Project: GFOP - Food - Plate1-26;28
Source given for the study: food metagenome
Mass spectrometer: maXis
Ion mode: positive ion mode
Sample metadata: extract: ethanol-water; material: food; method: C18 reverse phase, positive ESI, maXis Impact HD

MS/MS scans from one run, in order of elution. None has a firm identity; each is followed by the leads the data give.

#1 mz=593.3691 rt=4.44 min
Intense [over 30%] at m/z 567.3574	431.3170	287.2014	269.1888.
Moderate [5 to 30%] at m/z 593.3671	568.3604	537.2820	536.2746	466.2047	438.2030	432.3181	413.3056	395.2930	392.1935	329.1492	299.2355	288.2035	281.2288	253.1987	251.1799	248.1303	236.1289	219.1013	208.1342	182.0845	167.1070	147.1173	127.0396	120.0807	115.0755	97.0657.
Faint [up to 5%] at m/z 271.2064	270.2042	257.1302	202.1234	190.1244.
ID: Precursor loses C6H10O5 to 431.3170, C6H12O6 to 413.3056. Fragments with one fitting formula: 167.1070 C10H15O2+, 147.1173 C11H15+, 120.0807 C8H10N+, 115.0755 C6H11O2+.

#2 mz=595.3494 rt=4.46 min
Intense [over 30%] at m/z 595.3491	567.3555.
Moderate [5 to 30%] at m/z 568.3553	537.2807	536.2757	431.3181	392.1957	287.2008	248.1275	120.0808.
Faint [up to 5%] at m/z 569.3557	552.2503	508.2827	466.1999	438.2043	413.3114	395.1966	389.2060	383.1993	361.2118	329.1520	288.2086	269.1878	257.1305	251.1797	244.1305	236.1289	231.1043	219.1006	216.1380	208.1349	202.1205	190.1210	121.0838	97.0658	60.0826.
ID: Precursor loses CO to 567.3555, C3H9N to 536.2757. Fragments with one fitting formula: 120.0808 C8H10N+.

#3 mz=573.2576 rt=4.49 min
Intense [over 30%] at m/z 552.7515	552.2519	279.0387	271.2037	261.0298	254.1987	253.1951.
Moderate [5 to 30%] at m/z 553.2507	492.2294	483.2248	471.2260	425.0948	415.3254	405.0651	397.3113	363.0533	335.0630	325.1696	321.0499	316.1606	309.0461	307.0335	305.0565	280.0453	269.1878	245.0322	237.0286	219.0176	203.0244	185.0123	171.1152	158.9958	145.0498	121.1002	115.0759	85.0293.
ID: Precursor loses HF to 553.2507. Fragments with one fitting formula: 145.0498 C6H9O4+.

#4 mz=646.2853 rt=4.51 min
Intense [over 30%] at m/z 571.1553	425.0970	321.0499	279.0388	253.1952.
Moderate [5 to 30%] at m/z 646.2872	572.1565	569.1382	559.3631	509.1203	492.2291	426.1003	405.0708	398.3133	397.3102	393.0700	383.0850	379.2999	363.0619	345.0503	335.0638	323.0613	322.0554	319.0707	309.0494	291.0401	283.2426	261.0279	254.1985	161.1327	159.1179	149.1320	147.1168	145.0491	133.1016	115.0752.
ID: Fragments with one fitting formula: 161.1327 C12H17+, 147.1168 C11H15+, 133.1016 C10H13+, 115.0752 C6H11O2+.

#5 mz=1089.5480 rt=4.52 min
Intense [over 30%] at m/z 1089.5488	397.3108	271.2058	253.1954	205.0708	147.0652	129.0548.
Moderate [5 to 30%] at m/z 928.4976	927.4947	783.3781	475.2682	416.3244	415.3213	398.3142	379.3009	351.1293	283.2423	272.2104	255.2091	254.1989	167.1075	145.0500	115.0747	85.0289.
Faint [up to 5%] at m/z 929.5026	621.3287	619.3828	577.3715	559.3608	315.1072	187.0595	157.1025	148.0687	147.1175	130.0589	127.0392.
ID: Precursor loses C6H10O5 to 927.4947. Tentatively CC(=O)OCC1OC(OC2C(O)C(CO)OC(OC3CCC4(C)C(=CCC5C4CCC4(C)C5CC5OC(O)(CCC(C)COC6OC(C)C(O)C(O)C6O)C(C)C54)C3)C2O)C(O)C(OC2OC(CO)C(O)C(O)C2O)C1O or a related isomer (C53H86O24, [M+H-H2O]+). (p = 0.51)

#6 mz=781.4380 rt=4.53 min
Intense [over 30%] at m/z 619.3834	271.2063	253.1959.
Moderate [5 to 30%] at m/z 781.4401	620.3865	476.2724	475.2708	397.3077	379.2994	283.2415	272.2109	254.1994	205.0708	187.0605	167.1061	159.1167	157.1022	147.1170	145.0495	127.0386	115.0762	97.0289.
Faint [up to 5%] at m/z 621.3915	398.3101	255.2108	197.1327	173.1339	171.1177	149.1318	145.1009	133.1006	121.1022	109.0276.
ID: Precursor loses C6H10O5 to 619.3834. Likely formula C41H64O14 ([M+H]+, ion C41H65O14+). (p = 0.76)

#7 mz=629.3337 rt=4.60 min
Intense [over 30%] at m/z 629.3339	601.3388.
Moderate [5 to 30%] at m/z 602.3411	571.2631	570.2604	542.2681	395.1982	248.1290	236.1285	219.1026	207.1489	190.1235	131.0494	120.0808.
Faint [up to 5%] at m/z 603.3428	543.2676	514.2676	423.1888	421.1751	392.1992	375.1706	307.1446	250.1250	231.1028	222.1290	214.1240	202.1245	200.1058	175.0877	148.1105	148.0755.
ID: Precursor loses CO to 601.3388, C3H9N to 570.2604. Tentative composition C36H45N4O6+. (p = 0.51)

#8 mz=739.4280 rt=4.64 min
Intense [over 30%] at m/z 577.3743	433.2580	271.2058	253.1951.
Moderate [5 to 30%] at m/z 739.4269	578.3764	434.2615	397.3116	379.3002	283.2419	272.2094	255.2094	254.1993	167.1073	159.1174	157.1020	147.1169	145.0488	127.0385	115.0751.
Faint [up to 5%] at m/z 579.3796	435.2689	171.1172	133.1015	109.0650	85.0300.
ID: Precursor loses C6H10O5 to 577.3743. Tentatively CC(CCC1(O)OC2CC3C4CC=C5CC(OC6OC(CO)C(O)C(O)C6O)CCC5(C)C4CCC3(C)C2C1C)COC1OC(CO)C(O)C(O)C1O or a related isomer (C39H64O14, [M+H-H2O]+). Class: Steroids and steroid derivatives. (p = 0.51).
Candidates, with the chance of each: CC(CCC1(O)OC2CC3C4CC=C5CC(OC6OC(CO)C(O)C(O)C6O)CCC5(C)C4CCC3(C)C2C1C)COC1OC(CO)C(O)C(O)C1O as [M+H-H2O]+ 0.13 | Funkioside C, CC1CCC2(OC1)OC1CC3C4CC=C5CC(OC6OC(CO)C(OC7OC(CO)C(O)C(O)C7O)C(O)C6O)CCC5(C)C4CCC3(C)C1C2C as [M+H]+ 0.13 | Melongoside F, CC1CCC2(OC1)OC1CC3C4CC=C5CC(OC6OC(CO)C(O)C(O)C6OC6OC(CO)C(O)C(O)C6O)CCC5(C)C4CCC3(C)C1C2C as [M+H]+ 0.07 | CC1CCC2(OC1)OC1CC3C4CC=C5CC(OC6OC(CO)C(O)C(OC7OC(CO)C(O)C(O)C7O)C6O)CCC5(C)C4CCC3(C)C1C2C as [M+H]+ 0.04 | other 0.63

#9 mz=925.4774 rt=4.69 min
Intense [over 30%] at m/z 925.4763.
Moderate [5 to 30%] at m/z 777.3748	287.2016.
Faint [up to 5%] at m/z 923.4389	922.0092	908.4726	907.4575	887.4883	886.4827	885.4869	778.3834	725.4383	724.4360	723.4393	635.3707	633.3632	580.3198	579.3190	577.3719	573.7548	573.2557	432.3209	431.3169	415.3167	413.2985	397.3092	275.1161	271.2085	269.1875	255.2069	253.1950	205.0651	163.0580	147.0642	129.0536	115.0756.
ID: Tentative composition C45H74NaO18+.

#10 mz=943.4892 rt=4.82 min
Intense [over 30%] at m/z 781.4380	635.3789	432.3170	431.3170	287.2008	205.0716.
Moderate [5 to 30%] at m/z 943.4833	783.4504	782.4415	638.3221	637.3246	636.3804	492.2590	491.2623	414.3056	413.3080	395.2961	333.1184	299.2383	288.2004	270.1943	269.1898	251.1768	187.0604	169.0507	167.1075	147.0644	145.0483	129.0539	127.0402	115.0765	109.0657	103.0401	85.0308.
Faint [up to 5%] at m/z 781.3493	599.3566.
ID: Precursor loses C6H10O5 to 781.4380. Tentative composition C47H75O19+. (p = 0.56).
Candidates for C47H76O20 [M+H-H2O]+, with the chance of each: CC(=O)OCC1OC(OC2CC(O)CC3=CCC4C5CC6OC(O)(CCC(C)COC7OC(CO)C(O)C(O)C7O)C(C)C6C5(C)CCC4C32C)C(OC2OC(C)C(O)C(O)C2O)C(O)C1O 0.11 | other 0.89

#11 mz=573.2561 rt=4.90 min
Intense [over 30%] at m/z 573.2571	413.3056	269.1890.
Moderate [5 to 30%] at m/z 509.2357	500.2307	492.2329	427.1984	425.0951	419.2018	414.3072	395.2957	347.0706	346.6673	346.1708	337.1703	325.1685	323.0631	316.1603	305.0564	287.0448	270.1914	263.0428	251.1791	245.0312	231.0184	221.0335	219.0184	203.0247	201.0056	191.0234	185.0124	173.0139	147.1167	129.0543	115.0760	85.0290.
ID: Precursor loses C6H10O4 to 427.1984. Fragments with one fitting formula: 147.1167 C11H15+, 129.0543 C6H9O3+.

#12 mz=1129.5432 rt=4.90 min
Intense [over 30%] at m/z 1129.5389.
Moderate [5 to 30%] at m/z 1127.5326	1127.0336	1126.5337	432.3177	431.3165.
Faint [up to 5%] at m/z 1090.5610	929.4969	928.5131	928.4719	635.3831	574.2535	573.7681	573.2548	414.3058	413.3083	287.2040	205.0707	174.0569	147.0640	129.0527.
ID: Tentative composition C53H86NaO24+. Another ion of the same compound would help confirm this.

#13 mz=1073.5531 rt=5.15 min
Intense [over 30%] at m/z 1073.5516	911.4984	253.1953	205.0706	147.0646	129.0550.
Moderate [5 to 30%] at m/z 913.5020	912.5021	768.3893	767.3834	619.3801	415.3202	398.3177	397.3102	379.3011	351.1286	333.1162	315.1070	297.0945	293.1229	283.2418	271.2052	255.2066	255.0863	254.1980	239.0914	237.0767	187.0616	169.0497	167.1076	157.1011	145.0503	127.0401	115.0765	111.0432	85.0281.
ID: Precursor loses C6H10O5 to 911.4984. Tentatively CC(=O)OC1C(OC2C(OC3CCC4(C)C(=CCC5C4CCC4(C)C5CC5OC(O)(CCC(C)COC6OC(CO)C(O)C(O)C6O)C(C)C54)C3)OC(CO)C(OC3OC(C)C(O)C(O)C3O)C2O)OC(C)C(O)C1O or a related isomer (C53H86O23, [M+H-H2O]+). (p = 0.52)

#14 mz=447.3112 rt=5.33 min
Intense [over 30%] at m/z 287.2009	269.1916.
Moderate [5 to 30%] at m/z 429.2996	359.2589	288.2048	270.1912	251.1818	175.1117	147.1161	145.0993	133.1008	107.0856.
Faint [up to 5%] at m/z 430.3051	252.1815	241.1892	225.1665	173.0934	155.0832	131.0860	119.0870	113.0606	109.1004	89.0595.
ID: Precursor loses H2O to 429.2996. Likely formula C27H42O5 ([M+H]+, ion C27H43O5+). (p = 0.82).
Candidates for C27H42O5 [M+H]+, with the chance of each: CC1COC2(CC1O)OC1CC3C4CC(=O)C5CC(O)CCC5(C)C4CCC3(C)C1C2C (in silico) 0.15 | Cepagenin, CC1COC2(CC1O)OC1CC3C4CC=C5CC(O)CC(O)C5(C)C4CCC3(C)C1C2C 0.04 | CC1C2C(CC3C4CC=C5CC(O)CC(O)C5(C)C4CCC32C)OC12CCC(C)(CO)O2 0.03 | Karatavegenin C, CC1COC2(CC1O)OC1CC3C4CC=C5CC(O)C(O)CC5(C)C4CCC3(C)C1C2C 0.03 | other 0.75

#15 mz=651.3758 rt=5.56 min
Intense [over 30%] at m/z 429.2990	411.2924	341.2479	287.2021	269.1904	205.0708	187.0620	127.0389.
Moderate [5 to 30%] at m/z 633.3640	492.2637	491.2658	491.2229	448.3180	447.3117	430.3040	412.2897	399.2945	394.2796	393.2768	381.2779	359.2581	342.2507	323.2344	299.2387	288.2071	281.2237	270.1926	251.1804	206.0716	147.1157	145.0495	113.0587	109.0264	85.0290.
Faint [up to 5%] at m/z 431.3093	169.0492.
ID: Precursor loses H2O to 633.3640. Tentative composition C35H55O11+. (p = 0.60)

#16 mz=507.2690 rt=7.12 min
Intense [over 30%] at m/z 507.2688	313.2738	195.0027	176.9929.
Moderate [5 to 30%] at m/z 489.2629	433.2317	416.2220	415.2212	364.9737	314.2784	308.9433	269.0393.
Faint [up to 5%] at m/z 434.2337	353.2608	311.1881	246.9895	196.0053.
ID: Probably LPG 16:0, C22H45O9P, as [M+Na]+. (p = 0.90)
